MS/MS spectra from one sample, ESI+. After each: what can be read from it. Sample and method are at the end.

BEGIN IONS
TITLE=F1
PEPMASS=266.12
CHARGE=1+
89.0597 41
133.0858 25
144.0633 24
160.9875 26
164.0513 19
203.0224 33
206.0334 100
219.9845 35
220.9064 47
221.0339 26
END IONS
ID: Likely metal adduct ion. (p = 0.58). tR 5.6 min.

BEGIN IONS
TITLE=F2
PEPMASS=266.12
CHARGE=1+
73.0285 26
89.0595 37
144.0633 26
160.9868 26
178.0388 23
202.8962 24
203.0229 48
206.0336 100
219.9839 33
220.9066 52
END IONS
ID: Likely metal adduct ion. (p = 0.58). tR 5.6 min.

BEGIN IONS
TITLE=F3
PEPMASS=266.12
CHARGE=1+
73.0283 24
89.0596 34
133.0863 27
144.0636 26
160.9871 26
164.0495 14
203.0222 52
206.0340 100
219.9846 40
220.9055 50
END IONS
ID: Likely metal adduct ion. (p = 0.58). tR 5.6 min.

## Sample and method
Instrument: Dionex UltiMate 3000 RSLC System (Thermo)
This injection: run type: standard; material: deoxyadenosine
Study: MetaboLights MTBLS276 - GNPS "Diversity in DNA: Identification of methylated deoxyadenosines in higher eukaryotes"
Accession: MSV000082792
